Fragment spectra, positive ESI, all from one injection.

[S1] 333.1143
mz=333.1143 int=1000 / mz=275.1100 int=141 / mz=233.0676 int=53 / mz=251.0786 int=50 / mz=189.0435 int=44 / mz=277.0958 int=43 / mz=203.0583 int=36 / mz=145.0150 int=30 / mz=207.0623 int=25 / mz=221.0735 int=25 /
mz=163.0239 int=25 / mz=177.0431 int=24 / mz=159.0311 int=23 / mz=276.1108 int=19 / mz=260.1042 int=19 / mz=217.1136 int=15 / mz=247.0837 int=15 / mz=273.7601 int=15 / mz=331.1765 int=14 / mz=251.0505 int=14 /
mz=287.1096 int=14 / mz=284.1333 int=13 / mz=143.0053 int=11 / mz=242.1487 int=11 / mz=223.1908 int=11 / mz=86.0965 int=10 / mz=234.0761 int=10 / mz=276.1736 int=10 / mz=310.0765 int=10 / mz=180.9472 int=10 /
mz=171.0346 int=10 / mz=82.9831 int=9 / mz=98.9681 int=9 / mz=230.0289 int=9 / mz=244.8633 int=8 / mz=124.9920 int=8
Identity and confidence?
Tentative composition C12H22NaO9+. This scan alone may not settle the call. Retention time: 2.2 min.

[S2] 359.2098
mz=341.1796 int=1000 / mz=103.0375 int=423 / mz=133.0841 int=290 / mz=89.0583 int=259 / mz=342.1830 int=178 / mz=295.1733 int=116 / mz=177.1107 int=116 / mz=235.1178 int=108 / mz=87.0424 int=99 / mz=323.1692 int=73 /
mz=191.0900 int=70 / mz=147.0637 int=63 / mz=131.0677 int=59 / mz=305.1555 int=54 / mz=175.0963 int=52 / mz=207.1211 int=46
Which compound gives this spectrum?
Probably not a sample metabolite as such: magnesium adduct ion, MgC17H35O4S+. Estimated probability 0.81. Retention time: 2.4 min.

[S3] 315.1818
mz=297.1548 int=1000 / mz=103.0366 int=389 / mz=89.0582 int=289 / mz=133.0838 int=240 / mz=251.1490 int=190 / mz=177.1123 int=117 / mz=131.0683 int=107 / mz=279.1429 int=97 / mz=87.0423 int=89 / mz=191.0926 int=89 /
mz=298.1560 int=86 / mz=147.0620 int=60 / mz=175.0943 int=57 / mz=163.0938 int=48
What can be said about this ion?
Probably not a sample metabolite as such: magnesium adduct ion, MgC15H31O3S+. Estimated probability 0.50. Retention time: 2.1 min.

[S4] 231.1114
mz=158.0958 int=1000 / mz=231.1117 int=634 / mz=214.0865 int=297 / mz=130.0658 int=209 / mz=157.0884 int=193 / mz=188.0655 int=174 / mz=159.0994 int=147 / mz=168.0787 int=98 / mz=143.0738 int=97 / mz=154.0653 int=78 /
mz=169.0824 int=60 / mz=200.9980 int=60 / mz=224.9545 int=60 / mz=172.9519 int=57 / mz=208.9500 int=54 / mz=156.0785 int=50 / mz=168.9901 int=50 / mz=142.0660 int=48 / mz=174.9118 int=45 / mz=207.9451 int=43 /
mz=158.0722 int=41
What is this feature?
Tentatively Tetrahydroharman-3-carboxylic acid, CC1NC(C(=O)O)Cc2c1[nH]c1ccccc21 (C13H14N2O2, [M+H]+). This scan alone may not settle the call. Estimated probability 0.69. Retention time: 2.4 min.
Candidates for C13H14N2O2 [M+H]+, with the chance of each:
Tetrahydroharman-3-carboxylic acid, CC1NC(C(=O)O)Cc2c1[nH]c1ccccc21 (0.69)
other (0.31)
Assigned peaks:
130.0658: C9H8N+ (loss of C4H7NO2)
154.0653: C11H8N+ (loss of C2H7NO2)
157.0884: C11H11N+•
158.0958: C11H12N+ (loss of C2H3NO2)
214.0865: C13H12NO2+ (loss of NH3)
231.1117: C13H15N2O2+ (precursor)

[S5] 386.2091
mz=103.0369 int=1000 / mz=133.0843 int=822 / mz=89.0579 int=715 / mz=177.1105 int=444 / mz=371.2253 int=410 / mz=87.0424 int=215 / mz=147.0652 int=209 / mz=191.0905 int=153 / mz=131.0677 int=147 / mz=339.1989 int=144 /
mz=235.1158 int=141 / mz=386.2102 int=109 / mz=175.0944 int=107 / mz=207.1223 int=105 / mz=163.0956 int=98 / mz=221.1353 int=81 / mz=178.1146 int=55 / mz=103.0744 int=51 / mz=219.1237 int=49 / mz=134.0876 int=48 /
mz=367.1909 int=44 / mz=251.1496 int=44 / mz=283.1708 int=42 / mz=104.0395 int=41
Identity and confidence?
Probably not a sample metabolite as such: magnesium adduct ion, MgC13H34N2O9+. Estimated probability 0.74. Retention time: 2.5 min.

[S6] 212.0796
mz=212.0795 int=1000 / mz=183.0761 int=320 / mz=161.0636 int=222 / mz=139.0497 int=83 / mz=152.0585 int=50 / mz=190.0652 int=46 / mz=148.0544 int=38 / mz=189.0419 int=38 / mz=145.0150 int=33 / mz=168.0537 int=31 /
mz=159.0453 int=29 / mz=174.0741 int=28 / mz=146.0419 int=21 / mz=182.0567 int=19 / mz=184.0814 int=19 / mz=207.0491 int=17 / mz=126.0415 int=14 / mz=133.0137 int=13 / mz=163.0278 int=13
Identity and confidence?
Losses from the precursor: C2H4O2 to 152.0585. Fragments with one fitting formula: 139.0497 C6H7N2O2+. Retention time: 2.5 min.

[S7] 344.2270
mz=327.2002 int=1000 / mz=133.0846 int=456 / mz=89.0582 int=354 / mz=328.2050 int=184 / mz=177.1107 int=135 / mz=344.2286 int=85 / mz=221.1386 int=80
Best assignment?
Composition C14H34NO8+; not identified further. This scan alone may not settle the call. Retention time: 2.3 min.

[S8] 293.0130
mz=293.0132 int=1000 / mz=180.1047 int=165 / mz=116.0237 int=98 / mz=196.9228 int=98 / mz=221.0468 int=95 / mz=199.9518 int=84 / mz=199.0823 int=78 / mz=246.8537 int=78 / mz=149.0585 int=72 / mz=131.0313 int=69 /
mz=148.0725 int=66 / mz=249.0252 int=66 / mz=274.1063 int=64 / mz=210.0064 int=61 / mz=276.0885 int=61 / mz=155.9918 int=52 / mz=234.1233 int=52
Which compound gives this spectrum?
Tentative composition C9H10N4NaO2S2+. This scan alone may not settle the call. Retention time: 2.5 min.

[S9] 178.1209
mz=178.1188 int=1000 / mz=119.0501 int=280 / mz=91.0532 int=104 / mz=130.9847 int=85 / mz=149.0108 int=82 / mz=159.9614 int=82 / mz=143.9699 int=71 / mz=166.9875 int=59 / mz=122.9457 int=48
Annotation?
Tentative composition C9H17NNaO+. Another ion of the same compound would help confirm this. Retention time: 1.9 min.

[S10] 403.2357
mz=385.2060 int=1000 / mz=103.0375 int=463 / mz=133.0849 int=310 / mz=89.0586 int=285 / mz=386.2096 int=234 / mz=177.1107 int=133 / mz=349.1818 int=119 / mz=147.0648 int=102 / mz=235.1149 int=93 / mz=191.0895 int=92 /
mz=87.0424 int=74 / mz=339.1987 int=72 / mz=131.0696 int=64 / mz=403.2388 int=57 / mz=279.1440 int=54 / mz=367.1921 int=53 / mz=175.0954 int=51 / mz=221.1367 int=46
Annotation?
Probably not a sample metabolite as such: magnesium adduct ion, MgC14H36N4O6Na+. Estimated probability 0.73. Retention time: 2.5 min.

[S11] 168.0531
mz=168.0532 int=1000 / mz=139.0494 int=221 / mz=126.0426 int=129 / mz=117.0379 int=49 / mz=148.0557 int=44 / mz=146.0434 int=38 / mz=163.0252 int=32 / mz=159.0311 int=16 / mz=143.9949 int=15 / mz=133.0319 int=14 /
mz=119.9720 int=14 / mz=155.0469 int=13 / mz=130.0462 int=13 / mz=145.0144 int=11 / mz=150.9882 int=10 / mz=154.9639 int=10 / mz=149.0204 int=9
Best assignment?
Losses from the precursor: C2H2O to 126.0426. Fragments with one fitting formula: 139.0494 C6H7N2O2+. Retention time: 2.2 min.

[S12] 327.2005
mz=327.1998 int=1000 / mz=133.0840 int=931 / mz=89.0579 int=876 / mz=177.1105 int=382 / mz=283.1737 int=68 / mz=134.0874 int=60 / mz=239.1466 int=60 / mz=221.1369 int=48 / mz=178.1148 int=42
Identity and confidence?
Composition C14H31O8+; not identified further. This scan alone may not settle the call. Much of the strong signal is not assigned to this ion. Retention time: 2.3 min.

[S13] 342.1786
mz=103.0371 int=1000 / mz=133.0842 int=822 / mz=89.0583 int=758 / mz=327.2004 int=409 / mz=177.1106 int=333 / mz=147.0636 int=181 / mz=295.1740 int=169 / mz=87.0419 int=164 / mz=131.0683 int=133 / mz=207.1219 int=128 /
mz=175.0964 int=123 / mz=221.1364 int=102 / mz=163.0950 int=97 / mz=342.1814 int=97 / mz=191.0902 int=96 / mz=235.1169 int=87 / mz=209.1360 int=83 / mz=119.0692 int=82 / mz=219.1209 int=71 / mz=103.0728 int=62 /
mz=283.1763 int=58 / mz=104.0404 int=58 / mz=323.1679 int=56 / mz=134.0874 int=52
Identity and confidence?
Probably not a sample metabolite as such: magnesium adduct ion, MgC18H28N3S+. Estimated probability 0.64. Retention time: 2.4 min.

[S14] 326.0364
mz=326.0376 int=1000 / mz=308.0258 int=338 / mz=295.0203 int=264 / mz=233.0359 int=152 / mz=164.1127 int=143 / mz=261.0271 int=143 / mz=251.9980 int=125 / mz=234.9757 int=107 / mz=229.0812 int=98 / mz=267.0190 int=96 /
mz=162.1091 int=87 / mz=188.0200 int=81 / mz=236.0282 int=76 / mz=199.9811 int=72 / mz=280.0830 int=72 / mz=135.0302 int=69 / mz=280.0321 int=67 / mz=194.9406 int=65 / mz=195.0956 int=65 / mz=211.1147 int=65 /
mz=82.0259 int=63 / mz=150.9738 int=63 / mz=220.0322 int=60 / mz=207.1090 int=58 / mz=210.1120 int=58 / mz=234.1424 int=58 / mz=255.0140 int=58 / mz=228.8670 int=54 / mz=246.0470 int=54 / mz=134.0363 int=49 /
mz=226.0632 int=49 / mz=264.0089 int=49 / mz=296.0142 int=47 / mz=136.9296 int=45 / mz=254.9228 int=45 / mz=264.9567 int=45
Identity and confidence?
Tentative composition C11H12N5O3S2+. This scan alone may not settle the call. Retention time: 2.1 min.

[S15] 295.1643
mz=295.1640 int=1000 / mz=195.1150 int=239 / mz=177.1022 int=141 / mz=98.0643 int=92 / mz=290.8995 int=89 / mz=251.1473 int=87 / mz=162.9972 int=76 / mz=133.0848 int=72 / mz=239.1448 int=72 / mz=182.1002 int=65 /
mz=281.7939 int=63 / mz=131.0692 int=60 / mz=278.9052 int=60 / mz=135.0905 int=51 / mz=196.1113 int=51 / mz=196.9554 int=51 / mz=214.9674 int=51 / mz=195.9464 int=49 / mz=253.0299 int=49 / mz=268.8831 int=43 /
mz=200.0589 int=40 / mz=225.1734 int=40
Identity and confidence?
Composition C15H23N2O4+; not identified further. This scan alone may not settle the call. Retention time: 2.3 min.

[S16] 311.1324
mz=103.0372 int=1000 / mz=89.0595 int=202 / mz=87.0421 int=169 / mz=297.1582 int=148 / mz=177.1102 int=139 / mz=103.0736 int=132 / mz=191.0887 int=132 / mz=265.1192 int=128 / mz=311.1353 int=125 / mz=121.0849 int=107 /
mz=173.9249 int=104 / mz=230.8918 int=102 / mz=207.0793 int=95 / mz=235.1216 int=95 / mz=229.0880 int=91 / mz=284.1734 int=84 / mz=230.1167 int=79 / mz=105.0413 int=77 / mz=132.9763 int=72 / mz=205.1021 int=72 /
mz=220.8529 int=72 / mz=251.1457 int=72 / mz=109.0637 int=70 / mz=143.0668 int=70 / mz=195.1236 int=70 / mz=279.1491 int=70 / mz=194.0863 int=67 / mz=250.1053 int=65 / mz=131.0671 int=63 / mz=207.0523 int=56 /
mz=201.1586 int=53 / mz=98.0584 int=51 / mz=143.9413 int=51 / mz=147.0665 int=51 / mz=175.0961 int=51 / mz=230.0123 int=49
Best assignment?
Tentative composition C12H23O9+. This scan alone may not settle the call. Much of the strong signal is not assigned to this ion. Retention time: 2.2 min.

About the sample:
Sample origin: Homo sapiens
MS platform: maXis impact HD
Study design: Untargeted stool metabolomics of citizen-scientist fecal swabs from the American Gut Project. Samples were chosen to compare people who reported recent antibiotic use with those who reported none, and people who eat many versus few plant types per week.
Extract: 90% ethanol-water
Material: stool (fecal swab)
Method: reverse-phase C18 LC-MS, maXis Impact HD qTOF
Data set: American Gut Phase 1 - Metabolomics
